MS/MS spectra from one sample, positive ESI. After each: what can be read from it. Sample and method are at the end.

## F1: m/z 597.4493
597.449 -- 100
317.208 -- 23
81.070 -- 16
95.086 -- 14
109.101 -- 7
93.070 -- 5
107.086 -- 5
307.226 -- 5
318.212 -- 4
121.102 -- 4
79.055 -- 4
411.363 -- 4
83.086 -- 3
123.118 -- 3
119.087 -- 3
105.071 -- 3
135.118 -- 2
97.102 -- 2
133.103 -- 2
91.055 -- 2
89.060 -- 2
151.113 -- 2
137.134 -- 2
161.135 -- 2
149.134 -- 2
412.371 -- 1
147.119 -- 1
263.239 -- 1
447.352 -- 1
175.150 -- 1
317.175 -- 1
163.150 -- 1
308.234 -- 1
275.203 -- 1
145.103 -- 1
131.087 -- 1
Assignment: Tentative composition C36H62NaO5+. Observed at 6.5 min.
Structure candidates for C36H62O5 [M+Na]+, most likely first: CCCCCC=CCC=CCCCCCCCC(=O)OOOC(=O)CCCCCCCC=CCC=CCCCCC, p=0.27; none of these, p=0.73
Assigned peaks: m/z 79.055 C6H7+; m/z 81.070 C6H9+; m/z 83.086 C6H11+; m/z 91.055 C7H7+; m/z 93.070 C7H9+; m/z 95.086 C7H11+; m/z 97.102 C7H13+; m/z 107.086 C8H11+; m/z 109.101 C8H13+; m/z 121.102 C9H13+; m/z 317.175 C19H25O4+; m/z 317.208 C18H30NaO3+; m/z 411.363 C29H47O+; m/z 597.449 C36H62NaO5+ (precursor)

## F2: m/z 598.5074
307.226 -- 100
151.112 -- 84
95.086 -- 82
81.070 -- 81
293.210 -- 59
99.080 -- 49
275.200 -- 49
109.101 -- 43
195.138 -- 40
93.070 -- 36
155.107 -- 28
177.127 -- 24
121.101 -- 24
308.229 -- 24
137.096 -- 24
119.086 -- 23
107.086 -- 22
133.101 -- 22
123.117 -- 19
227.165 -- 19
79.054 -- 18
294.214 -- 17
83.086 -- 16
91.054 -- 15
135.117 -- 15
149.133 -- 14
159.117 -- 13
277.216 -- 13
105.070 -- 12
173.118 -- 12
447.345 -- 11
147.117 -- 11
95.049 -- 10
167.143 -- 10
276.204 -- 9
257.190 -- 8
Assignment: Low-mass fragments fit 159.117 C12H15+, 149.133 C11H17+, 147.117 C11H15+, 135.117 C10H15+, 133.101 C10H13+, 123.117 C9H15+, 121.101 C9H13+, 119.086 C9H11+, 109.101 C8H13+, 107.086 C8H11+, 105.070 C8H9+, 95.086 C7H11+, 93.070 C7H9+, 91.054 C7H7+, 83.086 C6H11+, 81.070 C6H9+, 79.054 C6H7+. Candidate ion formulas, none certain: C35H68NO6+ (score 0.26, explains 96%). Observed at 6.6 min.

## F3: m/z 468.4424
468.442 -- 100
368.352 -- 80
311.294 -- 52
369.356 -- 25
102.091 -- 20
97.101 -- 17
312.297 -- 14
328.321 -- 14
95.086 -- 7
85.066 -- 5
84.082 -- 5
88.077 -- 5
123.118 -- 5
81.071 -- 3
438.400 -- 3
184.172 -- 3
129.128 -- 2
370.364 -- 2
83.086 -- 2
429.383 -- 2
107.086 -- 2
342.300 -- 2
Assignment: [M+H]+ of C29H57NO3; a weak lead is CCCCCCCCCCCCCCCCCC(=O)OCCN1C(C)(C)CC(O)CC1(C)C or something close to it. Likely class: Fatty Acyls. Observed at 6.5 min.
Structure candidates for C29H57NO3 [M+H]+, most likely first: CCCCCCCCCCCCCCCCCC(=O)OCCN1C(C)(C)CC(O)CC1(C)C, p=0.60; none of these, p=0.40
Assigned peaks: m/z 84.082 C5H10N+; m/z 85.066 C5H9O+; m/z 88.077 C4H10NO+; m/z 95.086 C7H11+; m/z 97.101 C7H13+; m/z 102.091 C5H12NO+; m/z 123.118 C9H15+; m/z 311.294 C20H39O2+; m/z 328.321 C20H42NO2+; m/z 368.352 C23H46NO2+; m/z 468.442 C29H58NO3+ (precursor)

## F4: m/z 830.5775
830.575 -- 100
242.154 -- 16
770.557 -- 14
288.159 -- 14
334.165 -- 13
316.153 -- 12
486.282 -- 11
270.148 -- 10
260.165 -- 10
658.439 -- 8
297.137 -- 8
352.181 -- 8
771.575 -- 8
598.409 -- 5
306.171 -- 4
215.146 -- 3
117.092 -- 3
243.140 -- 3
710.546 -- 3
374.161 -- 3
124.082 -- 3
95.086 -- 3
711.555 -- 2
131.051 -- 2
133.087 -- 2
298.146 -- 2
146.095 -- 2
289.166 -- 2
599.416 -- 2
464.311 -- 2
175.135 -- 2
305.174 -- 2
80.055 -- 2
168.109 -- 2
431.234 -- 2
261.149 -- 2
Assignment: Losses from the precursor: C2H4O2 to 770.557. Low-mass fragments fit 133.087 C6H13O3+, 117.092 C6H13O2+, 95.086 C7H11+. Observed at 6.6 min.

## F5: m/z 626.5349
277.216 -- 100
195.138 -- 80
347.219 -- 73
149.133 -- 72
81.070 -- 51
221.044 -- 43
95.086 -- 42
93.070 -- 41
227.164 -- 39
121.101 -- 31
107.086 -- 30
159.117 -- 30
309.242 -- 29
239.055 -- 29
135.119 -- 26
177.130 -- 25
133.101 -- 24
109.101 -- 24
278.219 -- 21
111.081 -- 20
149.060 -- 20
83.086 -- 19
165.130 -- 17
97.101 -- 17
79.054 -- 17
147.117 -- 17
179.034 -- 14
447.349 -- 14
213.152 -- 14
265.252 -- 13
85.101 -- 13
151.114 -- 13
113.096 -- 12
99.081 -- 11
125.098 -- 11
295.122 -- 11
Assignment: Likely formula C37H68O6 ([M+NH4]+, ion C37H72NO6+). Observed at 6.5 min.
Assigned peaks: m/z 79.054 C6H7+; m/z 81.070 C6H9+; m/z 83.086 C6H11+; m/z 85.101 C6H13+; m/z 93.070 C7H9+; m/z 95.086 C7H11+; m/z 97.101 C7H13+; m/z 99.081 C6H11O+; m/z 107.086 C8H11+; m/z 109.101 C8H13+; m/z 111.081 C7H11O+; m/z 113.096 C7H13O+; m/z 121.101 C9H13+; m/z 133.101 C10H13+; m/z 147.117 C11H15+; m/z 149.060 C9H9O2+; m/z 149.133 C11H17+; m/z 159.117 C12H15+; m/z 179.034 C9H7O4+; m/z 195.138 C12H19O2+; m/z 213.152 C15H19N+•; m/z 227.164 C13H23O3+; m/z 265.252 C18H33O+; m/z 277.216 C18H29O2+; m/z 309.242 C19H33O3+

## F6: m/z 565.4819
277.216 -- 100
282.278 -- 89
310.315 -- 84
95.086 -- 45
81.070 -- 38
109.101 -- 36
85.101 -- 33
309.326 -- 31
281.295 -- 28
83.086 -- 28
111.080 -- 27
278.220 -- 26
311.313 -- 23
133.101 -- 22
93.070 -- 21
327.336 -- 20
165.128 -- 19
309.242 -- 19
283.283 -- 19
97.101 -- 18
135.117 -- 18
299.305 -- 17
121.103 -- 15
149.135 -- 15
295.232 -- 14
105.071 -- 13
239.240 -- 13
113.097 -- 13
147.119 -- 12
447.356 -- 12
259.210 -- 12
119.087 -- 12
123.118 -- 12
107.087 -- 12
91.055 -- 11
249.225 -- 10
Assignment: Low-mass fragments fit 165.128 C11H17O+, 135.117 C10H15+, 133.101 C10H13+, 109.101 C8H13+, 107.087 C8H11+, 97.101 C7H13+, 95.086 C7H11+, 93.070 C7H9+, 91.055 C7H7+, 85.101 C6H13+, 83.086 C6H11+, 81.070 C6H9+. Observed at 6.5 min.

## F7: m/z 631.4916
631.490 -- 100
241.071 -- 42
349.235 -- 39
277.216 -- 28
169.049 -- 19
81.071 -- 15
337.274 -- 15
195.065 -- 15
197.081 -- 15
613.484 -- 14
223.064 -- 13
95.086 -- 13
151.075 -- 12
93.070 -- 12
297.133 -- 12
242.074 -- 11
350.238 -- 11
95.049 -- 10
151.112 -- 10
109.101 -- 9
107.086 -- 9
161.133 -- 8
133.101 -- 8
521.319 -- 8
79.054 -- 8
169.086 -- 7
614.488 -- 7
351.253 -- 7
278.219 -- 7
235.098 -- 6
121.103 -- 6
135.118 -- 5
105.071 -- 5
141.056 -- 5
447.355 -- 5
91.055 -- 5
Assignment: Tentative composition C39H67O6+. Observed at 6.5 min.
Assigned peaks: m/z 79.054 C6H7+; m/z 81.071 C6H9+; m/z 91.055 C7H7+; m/z 93.070 C7H9+; m/z 95.049 C6H7O+; m/z 95.086 C7H11+; m/z 107.086 C8H11+; m/z 109.101 C8H13+; m/z 133.101 C10H13+; m/z 151.075 C9H11O2+; m/z 151.112 C10H15O+; m/z 161.133 C12H17+; m/z 169.049 C8H9O4+; m/z 169.086 C9H13O3+; m/z 195.065 C10H11O4+; m/z 197.081 C10H13O4+; m/z 235.098 C13H15O4+; m/z 241.071 C11H13O6+; m/z 277.216 C18H29O2+; m/z 297.133 C15H21O6+; m/z 337.274 C21H37O3+; m/z 349.235 C21H33O4+; m/z 351.253 C21H35O4+; m/z 613.484 C39H65O5+ loss of H2O; m/z 631.490 C39H67O6+ (precursor)

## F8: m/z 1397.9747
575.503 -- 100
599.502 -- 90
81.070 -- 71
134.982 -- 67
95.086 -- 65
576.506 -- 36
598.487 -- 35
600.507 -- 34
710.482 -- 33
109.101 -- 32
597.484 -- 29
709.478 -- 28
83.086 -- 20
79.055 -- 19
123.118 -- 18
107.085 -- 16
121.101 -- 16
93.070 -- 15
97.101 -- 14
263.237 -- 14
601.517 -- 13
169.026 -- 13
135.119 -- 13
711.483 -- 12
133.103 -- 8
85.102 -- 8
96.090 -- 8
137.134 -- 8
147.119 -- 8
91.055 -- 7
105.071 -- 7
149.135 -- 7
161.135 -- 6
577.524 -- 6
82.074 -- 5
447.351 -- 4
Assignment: Low-mass fragments fit 121.101 C9H13+, 109.101 C8H13+, 107.085 C8H11+, 97.101 C7H13+, 95.086 C7H11+, 93.070 C7H9+, 85.102 C6H13+, 83.086 C6H11+, 81.070 C6H9+, 79.055 C6H7+. Observed at 6.6 min.

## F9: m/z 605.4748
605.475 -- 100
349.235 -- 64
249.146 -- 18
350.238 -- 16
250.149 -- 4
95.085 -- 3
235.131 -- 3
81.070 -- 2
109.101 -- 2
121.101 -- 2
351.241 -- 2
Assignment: Tentative composition C35H66NaO6+. Observed at 6.5 min.
Assigned peaks: m/z 95.085 C7H11+; m/z 235.131 C12H20NaO3+; m/z 249.146 C13H22NaO3+; m/z 349.235 C19H34NaO4+; m/z 605.475 C35H66NaO6+ (precursor)

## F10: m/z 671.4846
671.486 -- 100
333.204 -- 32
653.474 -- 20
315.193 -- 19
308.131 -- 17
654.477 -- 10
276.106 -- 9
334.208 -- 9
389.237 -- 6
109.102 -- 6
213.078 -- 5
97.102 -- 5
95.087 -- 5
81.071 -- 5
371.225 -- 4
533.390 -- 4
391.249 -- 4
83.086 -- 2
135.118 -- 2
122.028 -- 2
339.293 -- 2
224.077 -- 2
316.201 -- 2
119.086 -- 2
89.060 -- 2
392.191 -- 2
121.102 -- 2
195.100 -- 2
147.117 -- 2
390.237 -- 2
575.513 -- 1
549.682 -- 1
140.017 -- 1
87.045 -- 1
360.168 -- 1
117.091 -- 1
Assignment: Likely formula C39H68O7 ([M+Na]+, ion C39H68NaO7+). Observed at 6.6 min.
Assigned peaks: m/z 81.071 C6H9+; m/z 83.086 C6H11+; m/z 87.045 C4H7O2+; m/z 95.087 C7H11+; m/z 97.102 C7H13+; m/z 117.091 C6H13O2+; m/z 119.086 C9H11+; m/z 147.117 C11H15+; m/z 315.193 C18H28NaO3+; m/z 333.204 C18H30NaO4+; m/z 391.249 C23H35O5+; m/z 653.474 C39H66NaO6+ loss of H2O; m/z 671.486 C39H68NaO7+ (precursor)

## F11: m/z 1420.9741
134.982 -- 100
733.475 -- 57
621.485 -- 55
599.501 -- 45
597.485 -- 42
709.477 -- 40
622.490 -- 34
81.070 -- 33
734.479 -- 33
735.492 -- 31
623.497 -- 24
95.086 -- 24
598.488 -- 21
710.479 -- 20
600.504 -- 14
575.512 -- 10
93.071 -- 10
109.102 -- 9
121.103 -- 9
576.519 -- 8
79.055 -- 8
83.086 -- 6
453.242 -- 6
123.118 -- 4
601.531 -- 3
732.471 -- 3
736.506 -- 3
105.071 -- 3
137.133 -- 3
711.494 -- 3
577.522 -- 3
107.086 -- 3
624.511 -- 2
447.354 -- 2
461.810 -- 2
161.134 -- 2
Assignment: Low-mass fragments fit 95.086 C7H11+, 93.071 C7H9+, 83.086 C6H11+, 81.070 C6H9+, 79.055 C6H7+. Observed at 6.6 min.

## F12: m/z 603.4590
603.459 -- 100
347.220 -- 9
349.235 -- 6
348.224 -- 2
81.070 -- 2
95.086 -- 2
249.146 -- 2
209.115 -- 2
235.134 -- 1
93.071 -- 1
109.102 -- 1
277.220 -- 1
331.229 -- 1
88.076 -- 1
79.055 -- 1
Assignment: Low-mass fragments fit 95.086 C7H11+, 93.071 C7H9+, 88.076 C4H10NO+, 81.070 C6H9+, 79.055 C6H7+. Observed at 6.5 min.

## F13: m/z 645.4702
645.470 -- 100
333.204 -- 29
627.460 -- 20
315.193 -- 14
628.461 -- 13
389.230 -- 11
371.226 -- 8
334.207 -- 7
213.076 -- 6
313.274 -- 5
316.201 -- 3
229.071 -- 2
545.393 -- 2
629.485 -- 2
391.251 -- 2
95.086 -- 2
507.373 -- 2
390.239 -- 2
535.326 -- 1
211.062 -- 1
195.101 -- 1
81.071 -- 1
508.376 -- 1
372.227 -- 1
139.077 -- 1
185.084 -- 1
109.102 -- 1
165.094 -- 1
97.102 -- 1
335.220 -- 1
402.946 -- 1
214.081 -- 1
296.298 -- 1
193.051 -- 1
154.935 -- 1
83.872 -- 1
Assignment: Tentative composition C37H66NaO7+. A better scan would help confirm this. Observed at 6.6 min.
Structure candidates for C37H66O7 [M+Na]+, most likely first: Bullatacin, CCCCCCCCCCC(O)C1CCC(C2CCC(C(O)CCCCCCCCCCC(O)CC3=CC(C)OC3=O)O2)O1, p=0.18; Squamocin, CCCCCCC(O)CCCC(O)C1CCC(C2CCC(C(O)CCCCCCCCCCCCC3=CC(C)OC3=O)O2)O1, p=0.05; Squamostatin-D, CCCCCCCCCCC(O)C1CCC(C(O)CCC(O)C2CCC(CCCCCCCCCC3=CC(C)OC3=O)O2)O1, p=0.04; none of these, p=0.73
Assigned peaks: m/z 95.086 C7H11+; m/z 195.101 C11H15O3+; m/z 213.076 C10H13O5+; m/z 229.071 C10H13O6+; m/z 313.274 C19H37O3+; m/z 315.193 C18H28NaO3+; m/z 316.201 C18H29NaO3+•; m/z 333.204 C18H30NaO4+; m/z 389.230 C21H34NaO5+; m/z 627.460 C37H64NaO6+ loss of H2O; m/z 645.470 C37H66NaO7+ (precursor)

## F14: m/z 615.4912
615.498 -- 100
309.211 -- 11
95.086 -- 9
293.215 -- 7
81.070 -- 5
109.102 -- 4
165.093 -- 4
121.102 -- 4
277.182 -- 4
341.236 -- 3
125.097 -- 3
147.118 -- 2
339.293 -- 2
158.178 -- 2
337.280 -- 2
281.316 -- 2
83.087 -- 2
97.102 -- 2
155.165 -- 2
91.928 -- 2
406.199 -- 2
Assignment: Tentative composition C37H68NaO5+. A better scan would help confirm this. Observed at 6.6 min.

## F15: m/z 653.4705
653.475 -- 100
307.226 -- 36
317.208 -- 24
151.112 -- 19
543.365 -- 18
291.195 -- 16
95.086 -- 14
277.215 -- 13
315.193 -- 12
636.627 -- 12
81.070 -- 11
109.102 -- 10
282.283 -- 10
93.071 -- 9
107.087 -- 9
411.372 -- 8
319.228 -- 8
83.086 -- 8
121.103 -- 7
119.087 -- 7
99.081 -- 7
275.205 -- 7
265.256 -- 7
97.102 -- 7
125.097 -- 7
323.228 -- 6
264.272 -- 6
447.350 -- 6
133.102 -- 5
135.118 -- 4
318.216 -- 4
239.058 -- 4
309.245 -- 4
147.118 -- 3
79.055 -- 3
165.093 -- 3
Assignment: Low-mass fragments fit 133.102 C10H13+, 99.081 C6H11O+, 97.102 C7H13+, 95.086 C7H11+, 93.071 C7H9+, 83.086 C6H11+, 81.070 C6H9+, 79.055 C6H7+. Observed at 6.5 min.

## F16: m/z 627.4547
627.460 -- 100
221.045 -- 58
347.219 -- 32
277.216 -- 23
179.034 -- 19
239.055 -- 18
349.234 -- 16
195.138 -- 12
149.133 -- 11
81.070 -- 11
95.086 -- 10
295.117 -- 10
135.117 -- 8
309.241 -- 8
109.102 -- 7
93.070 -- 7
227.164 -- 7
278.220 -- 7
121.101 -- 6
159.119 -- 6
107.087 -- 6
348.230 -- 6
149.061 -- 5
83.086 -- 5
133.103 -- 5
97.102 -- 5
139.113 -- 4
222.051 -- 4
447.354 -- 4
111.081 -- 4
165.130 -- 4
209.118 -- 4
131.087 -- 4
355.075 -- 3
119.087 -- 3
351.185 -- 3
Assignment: Likely formula C37H64O6 ([M+Na]+, ion C37H64NaO6+). A better scan would help confirm this. Observed at 6.5 min.
Assigned peaks: m/z 81.070 C6H9+; m/z 83.086 C6H11+; m/z 93.070 C7H9+; m/z 95.086 C7H11+; m/z 111.081 C7H11O+; m/z 121.101 C9H13+; m/z 135.117 C10H15+; m/z 149.133 C11H17+; m/z 179.034 C9H7O4+; m/z 195.138 C12H19O2+; m/z 209.118 C12H17O3+; m/z 221.045 C11H9O5+; m/z 227.164 C13H23O3+; m/z 239.055 C11H11O6+; m/z 277.216 C18H29O2+; m/z 347.219 C19H32NaO4+; m/z 349.234 C19H34NaO4+; m/z 627.460 C37H64NaO6+ (precursor)

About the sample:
Organism or sample type: Zea mays with Bacillus subtilis
MS platform: Q-Exactive
Preparation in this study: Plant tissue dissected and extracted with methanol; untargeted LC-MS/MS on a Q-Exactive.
Treatment: Bacillus subtilis inoculation
Material: corn plant tissue
Extract: methanol
Study: Corn-Bacillus Interaction V
Keywords: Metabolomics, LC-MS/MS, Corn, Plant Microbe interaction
